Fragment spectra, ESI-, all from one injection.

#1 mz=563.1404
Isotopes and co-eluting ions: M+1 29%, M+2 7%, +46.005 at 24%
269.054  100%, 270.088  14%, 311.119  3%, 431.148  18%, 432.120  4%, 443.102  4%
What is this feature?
The ion is C26H27O14-. A better scan would help confirm this. tR 2770 s. Collision energy 35.

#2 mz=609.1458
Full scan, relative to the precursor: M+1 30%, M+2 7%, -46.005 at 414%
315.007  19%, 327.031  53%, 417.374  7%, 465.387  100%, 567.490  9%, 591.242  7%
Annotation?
Ion formula probably C27H29O16-. Some main peaks are unassigned, so the spectrum may be mixed. tR 2770 s. Collision energy 35.

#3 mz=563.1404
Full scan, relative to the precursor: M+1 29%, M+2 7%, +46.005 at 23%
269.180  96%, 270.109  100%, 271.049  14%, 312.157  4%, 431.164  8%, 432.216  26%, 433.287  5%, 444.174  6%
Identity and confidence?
Ion formula probably C26H27O14-. A better scan would help confirm this. Some main peaks are unassigned, so the spectrum may be mixed. tR 2782 s. Collision energy 35.

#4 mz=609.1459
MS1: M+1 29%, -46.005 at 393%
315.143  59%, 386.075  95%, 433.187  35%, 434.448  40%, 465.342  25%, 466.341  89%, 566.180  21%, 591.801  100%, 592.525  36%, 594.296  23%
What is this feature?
The ion is C27H29O16-. A better scan would help confirm this. Some main peaks are unassigned, so the spectrum may be mixed. tR 2784 s. Collision energy 35.

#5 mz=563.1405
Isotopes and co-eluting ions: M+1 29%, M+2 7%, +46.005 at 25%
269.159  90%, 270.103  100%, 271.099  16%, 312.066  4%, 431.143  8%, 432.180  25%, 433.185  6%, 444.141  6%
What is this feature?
The ion is C26H27O14-. A better scan would help confirm this. tR 2785 s. Collision energy 35.

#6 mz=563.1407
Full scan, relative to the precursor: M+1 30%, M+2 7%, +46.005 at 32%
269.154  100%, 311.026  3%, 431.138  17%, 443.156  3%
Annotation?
The ion is C26H27O14-. A better scan would help confirm this. tR 2788 s. Collision energy 35.
Candidates for C26H28O14 [M-H]-, with the chance of each: Apiin, O=c1cc(-c2ccc(O)cc2)oc2cc(OC3OC(CO)C(O)C(O)C3OC3OCC(O)(CO)C3O)cc(O)c12 (12%); none of these (88%)

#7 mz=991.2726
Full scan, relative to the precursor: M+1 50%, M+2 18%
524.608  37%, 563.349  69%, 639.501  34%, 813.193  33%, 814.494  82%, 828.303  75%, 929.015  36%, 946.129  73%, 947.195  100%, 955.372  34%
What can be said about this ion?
Ion formula probably C45H51O25-. A better scan would help confirm this. Some main peaks are unassigned, so the spectrum may be mixed. tR 2789 s. Collision energy 35.

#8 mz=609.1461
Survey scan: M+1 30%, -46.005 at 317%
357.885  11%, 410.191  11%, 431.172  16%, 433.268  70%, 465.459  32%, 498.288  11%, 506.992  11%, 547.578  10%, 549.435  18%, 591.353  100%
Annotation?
The ion is C27H29O16-. Some main peaks are unassigned, so the spectrum may be mixed. tR 2789 s. Collision energy 35.

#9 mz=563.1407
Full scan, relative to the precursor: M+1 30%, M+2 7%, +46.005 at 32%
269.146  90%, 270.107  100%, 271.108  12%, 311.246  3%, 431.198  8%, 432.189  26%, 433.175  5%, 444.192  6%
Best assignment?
Ion formula probably C26H27O14-. A better scan would help confirm this. Some main peaks are unassigned, so the spectrum may be mixed. tR 2789 s. Collision energy 35.

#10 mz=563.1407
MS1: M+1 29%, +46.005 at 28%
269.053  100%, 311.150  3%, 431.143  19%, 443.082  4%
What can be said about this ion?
Ion formula probably C26H27O14-. tR 2791 s. Collision energy 35.
Candidates for C26H28O14 [M-H]-, with the chance of each: Apiin, O=c1cc(-c2ccc(O)cc2)oc2cc(OC3OC(CO)C(O)C(O)C3OC3OCC(O)(CO)C3O)cc(O)c12 (26%); none of these (74%)

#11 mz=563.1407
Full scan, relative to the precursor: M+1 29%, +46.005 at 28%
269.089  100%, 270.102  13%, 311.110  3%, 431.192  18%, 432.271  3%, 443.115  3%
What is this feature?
Ion formula probably C26H27O14-. A better scan would help confirm this. tR 2791 s. Collision energy 35.

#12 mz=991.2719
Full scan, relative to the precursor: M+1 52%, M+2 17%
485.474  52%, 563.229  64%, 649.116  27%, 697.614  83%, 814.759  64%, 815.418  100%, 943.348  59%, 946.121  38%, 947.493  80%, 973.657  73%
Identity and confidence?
Ion formula probably C45H51O25-. Some main peaks are unassigned, so the spectrum may be mixed. tR 2791 s. Collision energy 35.

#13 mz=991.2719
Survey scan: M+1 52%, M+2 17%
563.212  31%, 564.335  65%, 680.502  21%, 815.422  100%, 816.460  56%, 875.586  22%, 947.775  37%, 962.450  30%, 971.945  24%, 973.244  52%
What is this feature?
Ion formula probably C45H51O25-. A better scan would help confirm this. Some main peaks are unassigned, so the spectrum may be mixed. tR 2792 s. Collision energy 35.

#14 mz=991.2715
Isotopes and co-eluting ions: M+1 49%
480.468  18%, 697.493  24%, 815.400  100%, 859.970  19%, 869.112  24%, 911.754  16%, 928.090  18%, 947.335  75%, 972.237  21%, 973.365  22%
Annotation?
C45H51O25-; most likely C43H48O23 as [M+CH3COO]-. No structure assigned. Some main peaks are unassigned, so the spectrum may be mixed. tR 2794 s. Collision energy 35.

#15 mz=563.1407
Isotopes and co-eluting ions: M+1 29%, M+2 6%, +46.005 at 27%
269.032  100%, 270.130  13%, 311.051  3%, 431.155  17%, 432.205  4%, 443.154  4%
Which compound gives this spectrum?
Ion formula probably C26H27O14-. A better scan would help confirm this. tR 2795 s. Collision energy 35.

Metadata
Listed for the study as a whole: Petroselinum crispum, blank sample
Acquired on: LTQ-FT (Thermo Fisher Scientific)
This injection: organism: Petroselinum crispum; treatment: greenhouse grown, 34S labeled; cultivar: Paramount; tissue: shoot
Dataset: LC-MS analysis of parsley
Accession: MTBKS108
